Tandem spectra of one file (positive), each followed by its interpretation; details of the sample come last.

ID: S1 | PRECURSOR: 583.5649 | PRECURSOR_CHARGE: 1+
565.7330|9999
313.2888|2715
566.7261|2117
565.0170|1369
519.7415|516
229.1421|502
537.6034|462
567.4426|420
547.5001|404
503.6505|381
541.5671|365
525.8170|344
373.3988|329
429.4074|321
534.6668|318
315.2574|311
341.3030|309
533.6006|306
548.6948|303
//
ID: Best ion formula, uncertain: C37H75O4+. A better scan would help confirm this. It comes off at 65.3 min.

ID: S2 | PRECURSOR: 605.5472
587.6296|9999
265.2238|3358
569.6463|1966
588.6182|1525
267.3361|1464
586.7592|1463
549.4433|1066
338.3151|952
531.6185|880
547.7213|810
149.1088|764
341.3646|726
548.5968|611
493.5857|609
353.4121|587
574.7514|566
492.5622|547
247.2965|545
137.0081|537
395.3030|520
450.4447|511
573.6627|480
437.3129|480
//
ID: Best ion formula, uncertain: C39H73O4+. A better scan would help confirm this. It comes off at 65.3 min.

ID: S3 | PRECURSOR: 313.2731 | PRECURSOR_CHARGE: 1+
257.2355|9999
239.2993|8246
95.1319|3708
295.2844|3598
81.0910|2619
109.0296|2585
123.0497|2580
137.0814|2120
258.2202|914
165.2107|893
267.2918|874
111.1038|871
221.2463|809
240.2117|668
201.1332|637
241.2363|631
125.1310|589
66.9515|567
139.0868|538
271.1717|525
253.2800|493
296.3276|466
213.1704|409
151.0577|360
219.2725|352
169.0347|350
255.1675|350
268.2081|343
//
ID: The ion is C19H37O3+. A better scan would help confirm this. Much of the strong signal is not assigned to this ion. It comes off at 65.4 min.

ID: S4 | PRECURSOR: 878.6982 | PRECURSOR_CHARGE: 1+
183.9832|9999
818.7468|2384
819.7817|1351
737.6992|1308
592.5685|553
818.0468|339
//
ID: Best ion formula, uncertain: C52H97NO7P+. A better scan would help confirm this. Much of the strong signal is not assigned to this ion. It comes off at 65.4 min.

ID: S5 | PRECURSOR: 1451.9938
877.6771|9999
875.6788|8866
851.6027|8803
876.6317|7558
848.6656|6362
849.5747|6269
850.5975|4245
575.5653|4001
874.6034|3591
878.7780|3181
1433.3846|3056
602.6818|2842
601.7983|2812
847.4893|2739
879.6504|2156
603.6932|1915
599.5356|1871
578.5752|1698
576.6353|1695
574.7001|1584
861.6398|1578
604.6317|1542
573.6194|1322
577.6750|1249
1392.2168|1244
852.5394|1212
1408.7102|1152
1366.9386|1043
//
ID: Best ion formula, uncertain: C81H145O17P2+. Another ion of the same compound would help confirm this. Much of the strong signal is not assigned to this ion. It comes off at 65.5 min.

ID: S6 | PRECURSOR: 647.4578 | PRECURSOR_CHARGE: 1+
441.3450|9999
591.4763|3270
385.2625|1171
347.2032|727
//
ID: The ion is C42H64O3P+. A better scan would help confirm this. It comes off at 65.5 min.

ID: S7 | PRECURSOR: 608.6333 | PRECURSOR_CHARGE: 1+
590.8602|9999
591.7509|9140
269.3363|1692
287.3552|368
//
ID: The ion is C40H82NO2+. A better scan would help confirm this. Much of the strong signal is not assigned to this ion. It comes off at 65.5 min.

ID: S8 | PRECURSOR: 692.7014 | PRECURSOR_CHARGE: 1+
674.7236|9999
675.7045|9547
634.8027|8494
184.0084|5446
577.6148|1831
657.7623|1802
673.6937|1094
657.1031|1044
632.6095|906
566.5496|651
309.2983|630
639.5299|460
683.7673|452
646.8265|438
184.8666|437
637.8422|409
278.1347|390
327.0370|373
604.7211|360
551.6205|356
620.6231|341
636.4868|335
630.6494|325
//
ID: Reads as inorganic or metal-containing ion. It comes off at 65.5 min.

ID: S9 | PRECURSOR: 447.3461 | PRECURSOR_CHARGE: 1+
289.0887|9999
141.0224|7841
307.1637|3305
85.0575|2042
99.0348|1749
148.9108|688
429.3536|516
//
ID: Best ion formula, uncertain: C28H47O4+. A better scan would help confirm this. Much of the strong signal is not assigned to this ion. It comes off at 65.5 min.

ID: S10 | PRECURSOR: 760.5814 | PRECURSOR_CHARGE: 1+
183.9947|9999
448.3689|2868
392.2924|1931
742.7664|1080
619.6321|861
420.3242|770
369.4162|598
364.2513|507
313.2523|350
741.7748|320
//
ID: Best ion formula, uncertain: C42H83NO8P+. A better scan would help confirm this. It comes off at 65.6 min.
Peak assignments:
- 420.3242 C22H47NO4P+
- 392.2924 C20H43NO4P+

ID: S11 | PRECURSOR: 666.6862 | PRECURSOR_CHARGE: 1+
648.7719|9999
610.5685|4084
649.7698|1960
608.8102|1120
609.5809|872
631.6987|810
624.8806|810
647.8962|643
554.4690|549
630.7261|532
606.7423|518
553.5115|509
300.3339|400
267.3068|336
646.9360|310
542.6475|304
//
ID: Reads as inorganic or metal-containing ion. It comes off at 65.6 min.

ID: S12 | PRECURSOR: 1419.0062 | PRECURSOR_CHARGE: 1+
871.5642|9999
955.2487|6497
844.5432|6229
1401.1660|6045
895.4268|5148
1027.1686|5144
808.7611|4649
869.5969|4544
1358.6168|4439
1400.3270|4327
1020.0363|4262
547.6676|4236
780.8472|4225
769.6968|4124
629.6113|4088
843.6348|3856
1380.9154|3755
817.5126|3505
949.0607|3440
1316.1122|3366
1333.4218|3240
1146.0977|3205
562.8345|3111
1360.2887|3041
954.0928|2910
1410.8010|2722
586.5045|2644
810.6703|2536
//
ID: Best ion formula, uncertain: C77H146NO17P2+. A better scan would help confirm this. Much of the strong signal is not assigned to this ion. It comes off at 65.6 min.

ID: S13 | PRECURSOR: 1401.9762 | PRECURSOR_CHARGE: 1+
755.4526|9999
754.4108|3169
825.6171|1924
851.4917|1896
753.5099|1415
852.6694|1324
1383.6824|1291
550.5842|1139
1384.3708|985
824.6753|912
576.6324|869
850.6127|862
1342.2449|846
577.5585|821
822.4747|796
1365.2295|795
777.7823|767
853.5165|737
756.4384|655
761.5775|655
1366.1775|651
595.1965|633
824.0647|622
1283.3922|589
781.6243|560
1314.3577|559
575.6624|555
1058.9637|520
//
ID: Best ion formula, uncertain: C77H143O17P2+. Another ion of the same compound would help confirm this. Much of the strong signal is not assigned to this ion. It comes off at 65.6 min.

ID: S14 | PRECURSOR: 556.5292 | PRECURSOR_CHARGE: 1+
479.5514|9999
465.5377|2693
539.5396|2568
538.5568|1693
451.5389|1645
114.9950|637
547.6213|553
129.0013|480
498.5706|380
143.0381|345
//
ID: Best ion formula, uncertain: C34H70NO4+. Much of the strong signal is not assigned to this ion. It comes off at 65.6 min.

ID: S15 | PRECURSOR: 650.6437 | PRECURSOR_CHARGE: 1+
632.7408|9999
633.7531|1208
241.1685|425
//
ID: Best ion formula, uncertain: C42H84NO3+. A better scan would help confirm this. It comes off at 65.7 min.

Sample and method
Organism or sample type: Homo sapiens
Instrument: LTQ Orbitrap Velos
This injection: treatment: MERS-CoV delta35 mutant infection; material: Calu-3 2B4 cells; time: 12 hours; method: lipidomics, positive mode
Study: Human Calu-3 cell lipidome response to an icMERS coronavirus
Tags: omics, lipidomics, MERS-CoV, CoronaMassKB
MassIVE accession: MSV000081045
